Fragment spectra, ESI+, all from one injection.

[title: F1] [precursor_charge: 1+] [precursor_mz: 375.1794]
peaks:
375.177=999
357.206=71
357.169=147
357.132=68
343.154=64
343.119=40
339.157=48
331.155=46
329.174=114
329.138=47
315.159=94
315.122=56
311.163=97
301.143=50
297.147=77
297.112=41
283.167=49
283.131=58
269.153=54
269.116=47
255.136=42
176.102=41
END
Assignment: C21H27O6+; most likely C21H26O6 as [M+H]+. No structure assigned. (p = 0.75). RT 6.2 min.
Peaks: m/z 375.177 C21H27O6+ (precursor); m/z 357.169 C21H25O5+ (loss of H2O); m/z 339.157 C21H23O4+ (loss of 2 H2O); m/z 329.174 C20H25O4+ (loss of CH2O2); m/z 311.163 C20H23O3+ (loss of CH2O2 + H2O); m/z 297.147 C19H21O3+ (loss of C2H6O3); m/z 283.167 C19H23O2+ (loss of C2H4O4); m/z 283.131 C18H19O3+ (loss of C3H8O3); m/z 269.153 C18H21O2+; m/z 269.116 C17H17O3+

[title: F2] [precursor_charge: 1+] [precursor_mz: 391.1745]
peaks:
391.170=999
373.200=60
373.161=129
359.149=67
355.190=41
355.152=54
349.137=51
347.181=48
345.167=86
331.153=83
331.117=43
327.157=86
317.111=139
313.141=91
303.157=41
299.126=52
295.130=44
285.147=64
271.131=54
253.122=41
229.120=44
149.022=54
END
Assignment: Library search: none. Formula: undetermined. Losses from the precursor: H2O to 373.161, CH2O2 to 345.167, C2H4O2 to 331.153, CH2O2 + H2O to 327.157. RT 6.2 min.

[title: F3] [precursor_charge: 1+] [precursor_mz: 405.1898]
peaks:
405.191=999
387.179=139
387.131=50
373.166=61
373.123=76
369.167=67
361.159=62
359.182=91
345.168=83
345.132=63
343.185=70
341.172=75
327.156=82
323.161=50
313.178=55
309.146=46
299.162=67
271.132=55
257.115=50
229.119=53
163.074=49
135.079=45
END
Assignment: C22H29O7+; most likely C22H28O7 as [M+H]+. No structure assigned. Class: Prenol lipids. (p = 0.88). RT 6.2 min.
Peaks: m/z 405.191 C22H29O7+ (precursor); m/z 387.179 C22H27O6+ (loss of H2O); m/z 369.167 C22H25O5+ (loss of 2 H2O); m/z 359.182 C21H27O5+ (loss of CH2O2); m/z 345.168 C20H25O5+ (loss of C2H4O2); m/z 345.132 C19H21O6+ (loss of C3H8O); m/z 341.172 C21H25O4+ (loss of CH2O2 + H2O); m/z 313.178 C20H25O3+ (loss of C2H4O4); m/z 309.146 C20H21O3+ (loss of C2H8O4); m/z 299.162 C19H23O3+; m/z 271.132 C17H19O3+; m/z 257.115 C16H17O3+; m/z 163.074 C10H11O2+; m/z 135.079 C9H11O+

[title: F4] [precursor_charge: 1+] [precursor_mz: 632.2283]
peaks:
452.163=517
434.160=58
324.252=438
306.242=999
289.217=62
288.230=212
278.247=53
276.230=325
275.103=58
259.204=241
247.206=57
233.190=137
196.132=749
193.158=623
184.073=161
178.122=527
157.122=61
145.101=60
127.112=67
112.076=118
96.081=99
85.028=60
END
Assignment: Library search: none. Formula: undetermined. Losses from the precursor: C6H12O6 to 452.163. Low-mass fragments fit 145.101 C11H13+, 96.081 C6H10N+, 85.028 C4H5O2+. RT 6.2 min.

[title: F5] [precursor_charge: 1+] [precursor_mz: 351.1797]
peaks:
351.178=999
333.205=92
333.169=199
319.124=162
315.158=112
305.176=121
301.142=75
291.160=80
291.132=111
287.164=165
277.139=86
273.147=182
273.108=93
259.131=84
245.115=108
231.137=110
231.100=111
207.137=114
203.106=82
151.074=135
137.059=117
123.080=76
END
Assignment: Composition C19H27O6+; not identified further. RT 6.3 min.

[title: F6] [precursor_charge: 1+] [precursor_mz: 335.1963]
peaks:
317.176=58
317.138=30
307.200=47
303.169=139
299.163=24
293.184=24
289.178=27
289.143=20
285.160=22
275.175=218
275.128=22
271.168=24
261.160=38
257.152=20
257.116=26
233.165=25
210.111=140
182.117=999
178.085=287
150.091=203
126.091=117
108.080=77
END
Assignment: Ion formula probably C18H27N2O4+. (p = 0.77). RT 6.3 min.
Peaks: m/z 307.200 C17H27N2O3+ (loss of CO); m/z 303.169 C17H23N2O3+ (loss of CH4O); m/z 275.175 C16H23N2O2+ (loss of C2H4O2); m/z 210.111 C11H16NO3+; m/z 182.117 C10H16NO2+; m/z 178.085 C10H12NO2+; m/z 150.091 C9H12NO+; m/z 126.091 C7H12NO+; m/z 108.080 C7H10N+

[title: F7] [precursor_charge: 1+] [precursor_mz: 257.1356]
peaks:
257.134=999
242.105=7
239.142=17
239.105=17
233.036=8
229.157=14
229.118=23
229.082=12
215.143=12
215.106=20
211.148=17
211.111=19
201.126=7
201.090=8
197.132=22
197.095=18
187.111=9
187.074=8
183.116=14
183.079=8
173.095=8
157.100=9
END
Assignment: Composition C11H22NaO5+; not identified further. Another ion of the same compound would help confirm this. RT 6.3 min.

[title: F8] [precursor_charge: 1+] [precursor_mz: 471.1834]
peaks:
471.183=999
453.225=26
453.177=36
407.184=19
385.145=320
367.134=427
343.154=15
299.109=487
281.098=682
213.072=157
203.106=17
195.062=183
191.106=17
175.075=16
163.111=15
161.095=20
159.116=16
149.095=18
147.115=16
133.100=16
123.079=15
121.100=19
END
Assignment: [M+Na]+ of C20H32O11, probably CC(O)CC(=O)OC(C)CC(=O)OC(C)CC(=O)OC(C)CC(=O)OC(C)CC(=O)O. Class: Carboxylic acids and derivatives. (p = 0.76). RT 6.3 min.
Peaks: m/z 471.183 C20H32NaO11+ (precursor); m/z 385.145 C16H26NaO9+ (loss of C4H6O2); m/z 367.134 C16H24NaO8+; m/z 299.109 C12H20NaO7+; m/z 281.098 C12H18NaO6+; m/z 213.072 C8H14NaO5+; m/z 195.062 C8H12NaO4+
Structure candidates for C20H32O11 [M+Na]+, most likely first: 0.76 CC(O)CC(=O)OC(C)CC(=O)OC(C)CC(=O)OC(C)CC(=O)OC(C)CC(=O)O; 0.24 not listed

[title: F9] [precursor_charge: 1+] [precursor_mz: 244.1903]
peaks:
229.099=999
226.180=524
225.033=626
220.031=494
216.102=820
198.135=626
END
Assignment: Composition C13H26NO3+; not identified further. A better scan would help confirm this. RT 6.4 min.

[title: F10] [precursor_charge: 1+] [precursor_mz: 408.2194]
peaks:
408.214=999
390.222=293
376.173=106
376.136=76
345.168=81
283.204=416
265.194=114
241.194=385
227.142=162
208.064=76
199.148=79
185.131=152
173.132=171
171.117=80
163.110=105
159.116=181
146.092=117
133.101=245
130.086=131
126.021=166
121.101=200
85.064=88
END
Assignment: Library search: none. Formula: undetermined. Low-mass fragments fit 173.132 C13H17+, 159.116 C12H15+, 146.092 C5H12N3O2+, 133.101 C10H13+, 130.086 C6H12NO2+, 121.101 C9H13+, 85.064 C5H9O+. RT 6.5 min.

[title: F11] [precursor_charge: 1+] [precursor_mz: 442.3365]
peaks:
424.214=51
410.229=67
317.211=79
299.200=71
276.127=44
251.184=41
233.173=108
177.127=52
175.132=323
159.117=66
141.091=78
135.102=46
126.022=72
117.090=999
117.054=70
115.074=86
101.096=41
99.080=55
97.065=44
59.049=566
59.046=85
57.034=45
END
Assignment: [M+NH4]+ of C21H44O8; probably PPG (7), CC(O)COC(C)COC(C)COC(C)COC(C)COC(C)COC(C)CO or a near isomer. (p = 0.87). RT 6.5 min.
Peaks: m/z 251.184 C12H27O5+; m/z 233.173 C12H25O4+; m/z 177.127 C12H17O+; m/z 175.132 C9H19O3+; m/z 141.091 C8H13O2+; m/z 135.102 C6H15O3+; m/z 117.090 C6H13O2+; m/z 117.054 C5H9O3+; m/z 115.074 C6H11O2+; m/z 101.096 C6H13O+; m/z 99.080 C6H11O+; m/z 97.065 C6H9O+; m/z 59.049 C3H7O+; m/z 57.034 C3H5O+
Structure candidates for C21H44O8 [M+NH4]+, most likely first: 0.48 PPG (7), CC(O)COC(C)COC(C)COC(C)COC(C)COC(C)COC(C)CO; 0.06 CC(O)COCC(C)OCC(C)OCC(C)OCC(C)OCC(C)OCC(C)O; 0.46 not listed

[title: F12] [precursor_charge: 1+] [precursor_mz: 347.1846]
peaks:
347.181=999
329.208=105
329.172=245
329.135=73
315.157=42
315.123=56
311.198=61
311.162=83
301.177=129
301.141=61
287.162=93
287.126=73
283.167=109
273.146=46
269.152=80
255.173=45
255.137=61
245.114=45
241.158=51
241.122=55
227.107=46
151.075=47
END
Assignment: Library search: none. Formula: undetermined. Losses from the precursor: H2O to 329.172, CH2O2 to 301.177, C2H4O2 to 287.162, CH2O2 + H2O to 283.167. Low-mass fragments fit 151.075 C9H11O2+. RT 6.5 min.

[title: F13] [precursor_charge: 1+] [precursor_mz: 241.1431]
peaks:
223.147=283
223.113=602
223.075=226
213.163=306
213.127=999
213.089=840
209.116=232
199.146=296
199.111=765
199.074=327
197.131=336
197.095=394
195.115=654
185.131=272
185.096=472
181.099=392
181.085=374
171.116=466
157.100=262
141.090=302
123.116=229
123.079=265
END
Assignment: Ion formula probably C13H21O4+. A better scan would help confirm this. RT 6.5 min.

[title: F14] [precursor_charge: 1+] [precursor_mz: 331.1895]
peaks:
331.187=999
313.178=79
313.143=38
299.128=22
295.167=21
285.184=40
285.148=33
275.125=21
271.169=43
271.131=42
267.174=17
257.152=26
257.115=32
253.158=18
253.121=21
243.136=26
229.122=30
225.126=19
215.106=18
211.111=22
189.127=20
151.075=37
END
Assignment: Ion formula probably C20H27O4+. (p = 0.79). RT 6.6 min.
Peaks: m/z 331.187 C20H27O4+ (precursor); m/z 313.178 C20H25O3+ (loss of H2O); m/z 295.167 C20H23O2+ (loss of 2 H2O); m/z 285.184 C19H25O2+ (loss of CH2O2); m/z 285.148 C18H21O3+ (loss of C2H6O); m/z 275.125 C16H19O4+ (loss of C4H8); m/z 271.131 C17H19O3+ (loss of C3H8O); m/z 257.152 C17H21O2+ (loss of C3H6O2); m/z 257.115 C16H17O3+ (loss of C4H10O); m/z 253.158 C18H21O+ (loss of C2H6O3); m/z 253.121 C17H17O2+ (loss of C3H10O2); m/z 243.136 C16H19O2+ (loss of C4H8O2); m/z 229.122 C15H17O2+; m/z 225.126 C16H17O+; m/z 215.106 C14H15O2+; m/z 211.111 C15H15O+; m/z 189.127 C13H17O+; m/z 151.075 C9H11O2+

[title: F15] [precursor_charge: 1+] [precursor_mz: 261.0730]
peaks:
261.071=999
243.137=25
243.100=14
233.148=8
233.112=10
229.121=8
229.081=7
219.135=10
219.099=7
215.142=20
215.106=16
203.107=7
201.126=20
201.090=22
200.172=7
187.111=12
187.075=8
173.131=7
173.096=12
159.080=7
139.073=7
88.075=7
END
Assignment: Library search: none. Formula: undetermined. Low-mass fragments fit 88.075 C4H10NO+. RT 6.6 min.

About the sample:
Source given for the study: environmental samples
Acquired on: LTQ Orbitrap Elite
Material: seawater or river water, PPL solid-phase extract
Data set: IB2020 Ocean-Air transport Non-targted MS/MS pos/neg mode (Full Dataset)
